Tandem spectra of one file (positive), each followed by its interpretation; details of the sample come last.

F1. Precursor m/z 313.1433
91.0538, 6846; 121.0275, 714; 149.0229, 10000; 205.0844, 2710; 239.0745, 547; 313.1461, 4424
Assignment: Likely Benzyl butyl phthalate, CCCCOC(=O)c1ccccc1C(=O)OCc1ccccc1 or a close isomer (C19H20O4, [M+H]+). Likely class: Benzene and substituted derivatives. Retention time: 5.3 min.
Chance of each structure for C19H20O4 [M+H]+: Benzyl butyl phthalate, CCCCOC(=O)c1ccccc1C(=O)OCc1ccccc1, p=45%; none of these, p=55%
Fragment ions: 91.0538 C7H7+; 121.0275 C7H5O2+; 149.0229 C8H5O3+; 205.0844 C12H13O3+; 313.1461 C19H21O4+ precursor

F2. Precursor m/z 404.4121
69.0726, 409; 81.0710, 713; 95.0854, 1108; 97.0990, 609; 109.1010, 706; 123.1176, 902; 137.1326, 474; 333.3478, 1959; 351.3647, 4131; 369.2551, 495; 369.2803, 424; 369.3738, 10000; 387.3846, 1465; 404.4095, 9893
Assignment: Likely formula C24H50O3 ([M+NH4]+, ion C24H54NO3+). Likely class: Fatty Acyls. Retention time: 5.3 min.
Chance of each structure for C24H50O3 [M+NH4]+: CCCCCCCCCCCCCCCCCCCCCC(O)C(O)CO (in silico), p=5%; OCCCCCCCCCCCCCCCCCCCCCCC(O)CO (in silico), p=3%; 18,20-dimethyldocosane-1,19,21-triol, CC(O)C(C)C(O)C(C)CCCCCCCCCCCCCCCCCO, p=3%; none of these, p=89%
Fragment ions: 81.0710 C6H9+; 95.0854 C7H11+; 109.1010 C8H13+; 123.1176 C9H15+; 137.1326 C10H17+; 369.3738 C24H49O2+ loss of H2O + NH3; 387.3846 C24H51O3+ loss of NH3; 404.4095 C24H54NO3+ precursor

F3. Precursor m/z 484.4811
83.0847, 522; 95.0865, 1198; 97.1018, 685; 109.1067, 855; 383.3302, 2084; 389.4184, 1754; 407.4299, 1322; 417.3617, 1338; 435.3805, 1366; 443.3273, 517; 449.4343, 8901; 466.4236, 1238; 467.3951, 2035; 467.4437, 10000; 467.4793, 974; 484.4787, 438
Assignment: Small ions: 97.1018 C7H13+, 95.0865 C7H11+, 83.0847 C6H11+. No formula scored well. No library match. Retention time: 5.4 min.

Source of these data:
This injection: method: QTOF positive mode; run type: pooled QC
Study: Metabolomics Workbench ST000722 - GNPS - Metabolomics of Diapause in Aedes albopictus
Keywords: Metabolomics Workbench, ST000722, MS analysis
